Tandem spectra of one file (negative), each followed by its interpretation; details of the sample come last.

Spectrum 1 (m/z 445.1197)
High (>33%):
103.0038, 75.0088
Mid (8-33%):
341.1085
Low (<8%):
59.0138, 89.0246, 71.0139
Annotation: Formula candidates: C15H25O15-, score 0.59; C28H17N2O4-, score 0.36. If C15H25O15-: fragments: 341.1085 C12H21O11-, 103.0038 C3H3O4-, 75.0088 C2H3O3-. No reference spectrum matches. CE 27.5.

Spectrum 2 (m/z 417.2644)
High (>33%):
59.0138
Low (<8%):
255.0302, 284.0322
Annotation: Likely formula C25H38O5 ([M-H]-, ion C25H37O5-). Estimated probability 0.81. CE 27.5.

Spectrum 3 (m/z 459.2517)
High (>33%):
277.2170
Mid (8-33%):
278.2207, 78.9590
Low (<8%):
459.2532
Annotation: Fragments: 277.2170 C18H29O2-, 78.9590 O3P-. [M-H]- of C23H41O7P; a weak lead is CCC=CCC=CCC=CCCCCCCCC(=O)OCC(O)COP(=O)(O)OCC or something close to it. Likely class: Glycerophospholipids. Estimated probability 0.53. CE 27.5.
Chance of each structure for C23H41O7P [M-H]-: CCC=CCC=CCC=CCCCCCCCC(=O)OCC(O)COP(=O)(O)OCC, p=53%; CCC=CCC=CCC=CCCCCCCCC(=O)OC(CO)COP(=O)(O)OCC (in silico), p=3%; other, p=44%

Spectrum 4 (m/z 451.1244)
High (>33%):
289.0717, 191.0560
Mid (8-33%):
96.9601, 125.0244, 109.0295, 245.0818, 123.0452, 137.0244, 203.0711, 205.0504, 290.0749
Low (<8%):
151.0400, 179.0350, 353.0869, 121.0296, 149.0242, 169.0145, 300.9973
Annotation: Losses from the precursor: C6H10O5 to 289.0717. Main product ions: 289.0717 C15H13O6-, 245.0818 C14H13O4-, 191.0560 C7H11O6-, 125.0244 C6H5O3-, 123.0452 C7H7O2-, 109.0295 C6H5O2-. [M-H]- of C21H24O11; a weak lead is Catechin 7-O-glucopyranoside, OCC1OC(Oc2cc(O)c3c(c2)OC(c2ccc(O)c(O)c2)C(O)C3)C(O)C(O)C1O or something close to it. Likely class: Flavonoids. Estimated probability 0.52. CE 27.5.
Chance of each structure for C21H24O11 [M-H]-: Catechin 7-O-glucopyranoside, OCC1OC(Oc2cc(O)c3c(c2)OC(c2ccc(O)c(O)c2)C(O)C3)C(O)C(O)C1O, p=38%; Catechin-5-O-glucoside, OCC1OC(Oc2cc(O)cc3c2CC(O)C(c2ccc(O)c(O)c2)O3)C(O)C(O)C1O, p=14%; other, p=48%

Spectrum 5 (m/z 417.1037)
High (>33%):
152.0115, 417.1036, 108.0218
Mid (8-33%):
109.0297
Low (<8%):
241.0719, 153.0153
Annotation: Peaks explained: 241.0719 C11H13O6-, 109.0297 C6H5O2-. [M-H]- of C17H22O12; a weak lead is O=C(O)c1cc(OC2OCC(O)C(O)C2OC2OCC(O)(CO)C2O)ccc1O or something close to it. Likely class: Organooxygen compounds. Estimated probability 0.52. CE 27.5.
Chance of each structure for C17H22O12 [M-H]-: O=C(O)c1cc(OC2OCC(O)C(O)C2OC2OCC(O)(CO)C2O)ccc1O, p=30%; other, p=70%

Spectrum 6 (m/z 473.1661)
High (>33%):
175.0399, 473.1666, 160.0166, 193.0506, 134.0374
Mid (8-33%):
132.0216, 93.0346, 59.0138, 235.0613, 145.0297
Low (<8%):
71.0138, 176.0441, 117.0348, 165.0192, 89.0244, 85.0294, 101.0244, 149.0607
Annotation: Main product ions: 235.0613 C12H11O5-, 193.0506 C10H9O4-, 175.0399 C10H7O3-, 145.0297 C9H5O2-, 93.0346 C6H5O-, 59.0138 C2H3O2-. [M-H]- of C21H30O12; a weak lead is 6-Feruloylglucose 2,3,4-trihydroxy-3-methylbutylglycoside, COc1cc(C=CC(=O)OCC2OC(OCC(O)C(C)(O)CO)C(O)C(O)C2O)ccc1O or something close to it. Likely class: Fatty Acyls. Estimated probability 0.52. CE 27.5.
Chance of each structure for C21H30O12 [M-H]-: 6-Feruloylglucose 2,3,4-trihydroxy-3-methylbutylglycoside, COc1cc(C=CC(=O)OCC2OC(OCC(O)C(C)(O)CO)C(O)C(O)C2O)ccc1O, p=7%; COc1cc(C=CC(=O)OCC2OC(OCC(C)(O)C(O)CO)C(O)C(O)C2O)ccc1O (in silico), p=3%; other, p=90%

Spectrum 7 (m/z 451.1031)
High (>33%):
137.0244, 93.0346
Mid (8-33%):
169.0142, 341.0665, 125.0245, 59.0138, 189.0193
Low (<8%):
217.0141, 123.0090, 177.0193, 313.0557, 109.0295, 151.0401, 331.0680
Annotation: Best ion formula, uncertain: C24H19O9-. Estimated probability 0.64. CE 27.5.

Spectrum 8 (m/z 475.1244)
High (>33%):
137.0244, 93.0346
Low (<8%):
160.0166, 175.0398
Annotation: Peaks explained: 175.0398 C10H7O3-, 137.0244 C7H5O3-, 93.0346 C6H5O-. [M-H]- of C23H24O11; a weak lead is COc1cc(C=CC(=O)OCC2OC(Oc3ccccc3C(=O)O)C(O)C(O)C2O)ccc1O or something close to it. Likely class: Cinnamic acids and derivatives. Estimated probability 0.50. CE 27.5.
Chance of each structure for C23H24O11 [M-H]-: COc1cc(C=CC(=O)OCC2OC(Oc3ccccc3C(=O)O)C(O)C(O)C2O)ccc1O, p=27%; other, p=73%

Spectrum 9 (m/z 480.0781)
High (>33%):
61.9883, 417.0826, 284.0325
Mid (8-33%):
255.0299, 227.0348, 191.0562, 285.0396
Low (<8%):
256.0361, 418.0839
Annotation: No formula scored well. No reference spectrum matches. CE 27.5.

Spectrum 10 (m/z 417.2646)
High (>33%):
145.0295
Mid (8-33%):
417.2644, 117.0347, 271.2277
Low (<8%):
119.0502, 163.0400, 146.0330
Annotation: [M-H]- of C25H38O5; probably O=C(O)CCCCCCCCCCCCCCCOC(=O)C=Cc1ccc(O)cc1 or a near isomer. Likely class: Cinnamic acids and derivatives. Estimated probability 0.75. CE 27.5.
Chance of each structure for C25H38O5 [M-H]-: O=C(O)CCCCCCCCCCCCCCCOC(=O)C=Cc1ccc(O)cc1, p=75%; other, p=25%

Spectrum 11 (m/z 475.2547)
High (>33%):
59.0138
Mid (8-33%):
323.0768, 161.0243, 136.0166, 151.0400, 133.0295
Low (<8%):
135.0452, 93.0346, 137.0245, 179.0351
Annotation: Fragments: 161.0243 C9H5O3-, 59.0138 C2H3O2-. Best ion formula, uncertain: C23H39O10-. Estimated probability 0.72. CE 27.5.

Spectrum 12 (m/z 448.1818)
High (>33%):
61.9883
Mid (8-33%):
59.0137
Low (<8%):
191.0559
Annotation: Formula candidates: C19H30NO11-, score 0.85. If C19H30NO11-: assigned ions: 191.0559 C7H11O6-, 59.0137 C2H3O2-. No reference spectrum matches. CE 27.5.

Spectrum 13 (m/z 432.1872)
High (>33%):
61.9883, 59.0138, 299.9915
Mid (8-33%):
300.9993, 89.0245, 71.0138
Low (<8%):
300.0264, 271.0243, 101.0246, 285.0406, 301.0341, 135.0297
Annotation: Fragments with one fitting formula: 101.0246 C4H5O3-, 89.0245 C3H5O3-, 71.0138 C3H3O2-, 59.0138 C2H3O2-. No formula scored well. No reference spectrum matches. CE 27.5.

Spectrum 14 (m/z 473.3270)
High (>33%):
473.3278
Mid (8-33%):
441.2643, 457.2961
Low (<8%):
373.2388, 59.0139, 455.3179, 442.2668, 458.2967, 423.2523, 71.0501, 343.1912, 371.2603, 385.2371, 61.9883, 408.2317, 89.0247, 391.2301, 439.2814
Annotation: Losses from the precursor: H2O to 455.3179. Fragments: 457.2961 C28H41O5-, 455.3179 C29H43O4-, 373.2388 C23H33O4-, 59.0139 C2H3O2-. Ion formula C29H45O5-; adduct and structure open. Estimated probability 0.91. CE 27.5.

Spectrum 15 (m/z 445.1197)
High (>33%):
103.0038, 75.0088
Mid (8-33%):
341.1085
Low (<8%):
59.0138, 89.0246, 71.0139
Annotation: Formula candidates: C15H25O15-, score 0.59; C28H17N2O4-, score 0.36. If C15H25O15-: fragments: 341.1085 C12H21O11-, 103.0038 C3H3O4-, 75.0088 C2H3O3-, 59.0138 C2H3O2-. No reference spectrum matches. CE 27.5.

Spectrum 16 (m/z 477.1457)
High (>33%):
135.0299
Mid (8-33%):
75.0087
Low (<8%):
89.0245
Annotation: Peaks explained: 135.0299 C4H7O5-, 89.0245 C3H5O3-, 75.0087 C2H3O3-. Best ion formula, uncertain: C16H29O16-. Estimated probability 0.57. CE 27.5.

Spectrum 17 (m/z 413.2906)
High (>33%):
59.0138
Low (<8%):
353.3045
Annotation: Likely formula C23H42O6 ([M-H]-, ion C23H41O6-). Estimated probability 0.89. CE 27.5.

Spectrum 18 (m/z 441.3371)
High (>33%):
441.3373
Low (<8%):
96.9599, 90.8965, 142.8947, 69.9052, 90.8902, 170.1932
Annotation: Best ion formula, uncertain: C29H45O3-. CE 27.5.

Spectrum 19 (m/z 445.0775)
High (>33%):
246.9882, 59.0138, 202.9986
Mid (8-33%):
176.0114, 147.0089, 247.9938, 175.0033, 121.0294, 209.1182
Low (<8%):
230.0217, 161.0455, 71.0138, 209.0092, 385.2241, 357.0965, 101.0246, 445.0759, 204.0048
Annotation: Peaks explained: 121.0294 C7H5O2-, 59.0138 C2H3O2-. Likely formula C21H18O11 ([M-H]-, ion C21H17O11-). Estimated probability 0.83. CE 27.5.

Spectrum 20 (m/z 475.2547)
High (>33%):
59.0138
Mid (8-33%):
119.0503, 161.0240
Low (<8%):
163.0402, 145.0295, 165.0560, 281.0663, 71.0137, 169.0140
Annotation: Main product ions: 119.0503 C8H7O-, 59.0138 C2H3O2-. Best ion formula, uncertain: C23H39O10-. Estimated probability 0.72. CE 27.5.

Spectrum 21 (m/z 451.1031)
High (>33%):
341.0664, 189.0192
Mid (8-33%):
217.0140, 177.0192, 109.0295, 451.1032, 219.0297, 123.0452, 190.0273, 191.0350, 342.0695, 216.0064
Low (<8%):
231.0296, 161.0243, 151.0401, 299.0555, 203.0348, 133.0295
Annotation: Assigned ions: 341.0664 C18H13O7-, 219.0297 C11H7O5-, 177.0192 C9H5O4-, 109.0295 C6H5O2-. Likely formula C24H20O9 ([M-H]-, ion C24H19O9-). Likely class: Flavonoids. Estimated probability 1.00. CE 27.5.
Chance of each structure for C24H20O9 [M-H]-: Cinchonain-Ib, O=C1CC(c2ccc(O)c(O)c2)c2c(cc(O)c3c2OC(c2ccc(O)c(O)c2)C(O)C3)O1, p=30%; cinchonain Id, O=C1CC(c2ccc(O)c(O)c2)c2c(O)cc3c(c2O1)CC(O)C(c1ccc(O)c(O)c1)O3, p=21%; O=C1CC(c2ccc(O)c(O)c2)c2c(cc3c(c2O)CC(O)C(c2ccc(O)c(O)c2)O3)O1, p=5%; other, p=44%

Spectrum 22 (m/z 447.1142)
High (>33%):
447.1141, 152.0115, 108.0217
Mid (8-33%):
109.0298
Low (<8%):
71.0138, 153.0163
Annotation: Assigned ions: 109.0298 C6H5O2-, 71.0138 C3H3O2-. [M-H]- of C18H24O13; a weak lead is O=C(O)c1cc(OC2OC(CO)C(O)C(O)C2OC2OCC(O)(CO)C2O)ccc1O or something close to it. Likely class: Organooxygen compounds. Estimated probability 0.64. CE 27.5.
Chance of each structure for C18H24O13 [M-H]-: O=C(O)c1cc(OC2OC(CO)C(O)C(O)C2OC2OCC(O)(CO)C2O)ccc1O, p=64%; other, p=36%

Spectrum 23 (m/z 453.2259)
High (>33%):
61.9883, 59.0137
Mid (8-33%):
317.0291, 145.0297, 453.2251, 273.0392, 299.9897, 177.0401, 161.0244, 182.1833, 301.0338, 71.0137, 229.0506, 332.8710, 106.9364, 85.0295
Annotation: Fragments with one fitting formula: 85.0295 C4H5O2-, 71.0137 C3H3O2-, 59.0137 C2H3O2-. No formula scored well. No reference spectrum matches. CE 27.5.

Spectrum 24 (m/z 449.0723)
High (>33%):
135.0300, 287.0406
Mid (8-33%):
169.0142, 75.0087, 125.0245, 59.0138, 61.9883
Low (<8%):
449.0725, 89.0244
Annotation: Fragments: 287.0406 C11H11O9-, 169.0142 C7H5O5-, 135.0300 C4H7O5-, 125.0245 C6H5O3-, 75.0087 C2H3O3-, 59.0138 C2H3O2-. [M-H]- of C20H18O12; a weak lead is O=C(C=Cc1ccc(O)c(O)c1)OCC(O)C(OC(=O)c1cc(O)c(O)c(O)c1)C(=O)O or something close to it. Likely class: Cinnamic acids and derivatives. Estimated probability 0.52. CE 27.5.
Chance of each structure for C20H18O12 [M-H]-: O=C(C=Cc1ccc(O)c(O)c1)OC(C(=O)O)C(O)COC(=O)c1cc(O)c(O)c(O)c1, p=21%; O=C(C=Cc1ccc(O)c(O)c1)OCC(O)C(OC(=O)c1cc(O)c(O)c(O)c1)C(=O)O, p=12%; O=C(C=Cc1ccc(O)c(O)c1)OC(COC(=O)c1cc(O)c(O)c(O)c1)C(O)C(=O)O, p=9%; other, p=58%

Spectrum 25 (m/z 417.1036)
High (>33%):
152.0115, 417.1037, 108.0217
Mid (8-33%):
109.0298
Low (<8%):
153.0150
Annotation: [M-H]- of C17H22O12; a weak lead is O=C(O)c1cc(OC2OCC(O)C(O)C2OC2OCC(O)(CO)C2O)ccc1O or something close to it. Likely class: Organooxygen compounds. Estimated probability 0.52. CE 27.5.
Chance of each structure for C17H22O12 [M-H]-: O=C(O)c1cc(OC2OCC(O)C(O)C2OC2OCC(O)(CO)C2O)ccc1O, p=30%; other, p=70%

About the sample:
Source given for the study: Rosa multiflora
Mass spectrometer: Q Exactive
Project: Reference metabolome of Rosa multiflora, several tissues, redundant spectra removed
